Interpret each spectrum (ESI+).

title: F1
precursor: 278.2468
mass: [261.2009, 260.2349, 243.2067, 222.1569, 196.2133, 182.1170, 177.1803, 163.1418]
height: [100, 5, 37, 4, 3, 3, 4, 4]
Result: Ion formula C18H32NO+; adduct and structure open. A better scan would help confirm this. Some main peaks are unassigned, so the spectrum may be mixed. RT 1256 s.

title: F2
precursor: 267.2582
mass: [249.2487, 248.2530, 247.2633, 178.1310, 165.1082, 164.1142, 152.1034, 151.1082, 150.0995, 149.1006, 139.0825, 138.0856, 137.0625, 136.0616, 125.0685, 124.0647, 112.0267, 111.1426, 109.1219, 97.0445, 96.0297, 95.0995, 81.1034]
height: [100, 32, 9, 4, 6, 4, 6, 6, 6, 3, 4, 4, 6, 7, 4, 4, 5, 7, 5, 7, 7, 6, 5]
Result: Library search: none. Formula: undetermined. Precursor loses H2O to 249.2487. RT 1484 s.

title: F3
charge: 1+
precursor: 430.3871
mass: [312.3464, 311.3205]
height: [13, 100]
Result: Best ion formula, uncertain: C25H52NO4+. A better scan would help confirm this. RT 1542 s.

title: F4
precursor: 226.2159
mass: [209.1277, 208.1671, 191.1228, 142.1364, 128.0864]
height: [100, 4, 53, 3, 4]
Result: Ion formula C14H28NO+; adduct and structure open. A better scan would help confirm this. Some main peaks are unassigned, so the spectrum may be mixed. RT 1335 s.

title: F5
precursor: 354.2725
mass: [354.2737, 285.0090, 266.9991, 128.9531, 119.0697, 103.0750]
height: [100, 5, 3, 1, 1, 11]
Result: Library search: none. Formula: undetermined. Low-mass fragments fit 119.0697 C5H11O3+, 103.0750 C5H11O2+. RT 1840 s.

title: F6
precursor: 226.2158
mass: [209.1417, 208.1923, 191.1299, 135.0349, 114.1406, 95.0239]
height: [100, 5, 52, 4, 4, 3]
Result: Ion formula C14H28NO+; adduct and structure open. A better scan would help confirm this. Some main peaks are unassigned, so the spectrum may be mixed. RT 1463 s.

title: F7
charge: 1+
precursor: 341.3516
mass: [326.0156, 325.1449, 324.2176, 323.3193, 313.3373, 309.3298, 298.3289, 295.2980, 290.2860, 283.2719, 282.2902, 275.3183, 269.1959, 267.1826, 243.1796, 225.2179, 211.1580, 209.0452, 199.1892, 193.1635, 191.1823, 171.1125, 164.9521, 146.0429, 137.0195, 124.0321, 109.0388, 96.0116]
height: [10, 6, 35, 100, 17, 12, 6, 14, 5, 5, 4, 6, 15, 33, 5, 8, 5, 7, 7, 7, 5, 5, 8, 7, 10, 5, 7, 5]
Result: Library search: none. Formula: undetermined. Low-mass fragments fit 109.0388 C5H5N2O+. RT 1702 s.

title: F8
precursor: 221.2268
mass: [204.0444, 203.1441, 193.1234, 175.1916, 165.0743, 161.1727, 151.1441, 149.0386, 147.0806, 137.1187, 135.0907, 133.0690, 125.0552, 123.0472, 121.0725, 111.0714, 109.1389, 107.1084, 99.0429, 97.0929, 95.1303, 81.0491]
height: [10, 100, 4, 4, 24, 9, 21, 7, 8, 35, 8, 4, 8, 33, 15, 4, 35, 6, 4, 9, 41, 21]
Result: Best ion formula, uncertain: C16H29+. A better scan would help confirm this. Some main peaks are unassigned, so the spectrum may be mixed. RT 1308 s.

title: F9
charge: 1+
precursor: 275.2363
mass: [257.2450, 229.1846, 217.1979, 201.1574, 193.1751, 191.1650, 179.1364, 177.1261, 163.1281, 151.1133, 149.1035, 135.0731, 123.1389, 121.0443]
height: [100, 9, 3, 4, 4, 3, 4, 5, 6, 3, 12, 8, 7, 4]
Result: Ion formula C19H31O+; adduct and structure open. A better scan would help confirm this. Some main peaks are unassigned, so the spectrum may be mixed. RT 1834 s.

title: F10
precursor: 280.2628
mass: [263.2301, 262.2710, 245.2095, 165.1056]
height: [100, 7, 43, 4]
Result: Best ion formula, uncertain: C18H34NO+. Some main peaks are unassigned, so the spectrum may be mixed. RT 1616 s.

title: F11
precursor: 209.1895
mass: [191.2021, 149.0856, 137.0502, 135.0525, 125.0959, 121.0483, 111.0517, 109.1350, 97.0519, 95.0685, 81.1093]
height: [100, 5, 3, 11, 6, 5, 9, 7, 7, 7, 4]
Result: Ion formula C14H25O+; adduct and structure open. A better scan would help confirm this. Some main peaks are unassigned, so the spectrum may be mixed. RT 1486 s.

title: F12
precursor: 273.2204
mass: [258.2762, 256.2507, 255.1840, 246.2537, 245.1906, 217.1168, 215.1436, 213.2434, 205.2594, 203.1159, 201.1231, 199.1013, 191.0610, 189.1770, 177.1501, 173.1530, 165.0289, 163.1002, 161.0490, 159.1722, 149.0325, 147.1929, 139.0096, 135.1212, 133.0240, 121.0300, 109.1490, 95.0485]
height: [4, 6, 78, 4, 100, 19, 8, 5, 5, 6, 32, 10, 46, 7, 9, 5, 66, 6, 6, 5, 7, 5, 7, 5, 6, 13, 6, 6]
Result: Best ion formula, uncertain: C19H29O+. RT 1414 s.

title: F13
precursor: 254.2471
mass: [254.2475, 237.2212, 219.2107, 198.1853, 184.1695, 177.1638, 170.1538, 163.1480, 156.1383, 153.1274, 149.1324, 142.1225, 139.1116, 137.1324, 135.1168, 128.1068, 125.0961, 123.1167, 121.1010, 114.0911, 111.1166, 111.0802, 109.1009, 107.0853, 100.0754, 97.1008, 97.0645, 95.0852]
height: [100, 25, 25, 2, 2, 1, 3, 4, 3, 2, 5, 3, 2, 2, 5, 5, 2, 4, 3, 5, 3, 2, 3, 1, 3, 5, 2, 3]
annotation: ["C16H32NO+ precursor", "C16H29O+ loss of NH3", "C16H27+ loss of H2O + NH3", "C12H24NO+ loss of C4H8", "C11H22NO+ loss of C5H10", "C13H21+ loss of C3H11NO", "C10H20NO+ loss of C6H12", null, "C9H18NO+ loss of C7H14", "C10H17O+", null, "C8H16NO+", "C9H15O+", "C10H17+", "C10H15+", "C7H14NO+", "C8H13O+", "C9H15+", "C9H13+", "C6H12NO+", "C8H15+", "C7H11O+", "C8H13+", "C8H11+", "C5H10NO+", "C7H13+", "C6H9O+", "C7H11+"]
Result: Tentatively the lipid FA 16:1 amide (C16H31NO, [M+H]+). RT 1503 s.

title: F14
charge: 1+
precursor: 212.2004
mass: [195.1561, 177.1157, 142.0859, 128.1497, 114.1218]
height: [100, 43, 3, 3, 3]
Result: Best ion formula, uncertain: C13H26NO+. Some main peaks are unassigned, so the spectrum may be mixed. RT 1538 s.

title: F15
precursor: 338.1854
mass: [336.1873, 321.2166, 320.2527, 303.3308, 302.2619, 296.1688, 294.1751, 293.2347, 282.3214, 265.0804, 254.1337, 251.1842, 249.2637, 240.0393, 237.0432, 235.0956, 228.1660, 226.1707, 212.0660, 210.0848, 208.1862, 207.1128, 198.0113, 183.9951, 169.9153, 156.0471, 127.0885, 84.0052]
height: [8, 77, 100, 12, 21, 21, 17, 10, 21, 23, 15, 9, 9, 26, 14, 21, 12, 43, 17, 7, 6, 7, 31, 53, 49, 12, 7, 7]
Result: Best ion formula, uncertain: C20H24N3O2+. RT 1490 s.

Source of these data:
Sample origin: Homo sapiens
Instrument: LTQ Orbitrap Velos
Preparation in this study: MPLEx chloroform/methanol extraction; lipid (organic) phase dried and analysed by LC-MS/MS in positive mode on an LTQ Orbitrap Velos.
Material: Calu-3 2B4 cells
Treatment: MERS-CoV expressing RFP infection
Time: 3 hours
Method: lipidomics, positive mode
Project: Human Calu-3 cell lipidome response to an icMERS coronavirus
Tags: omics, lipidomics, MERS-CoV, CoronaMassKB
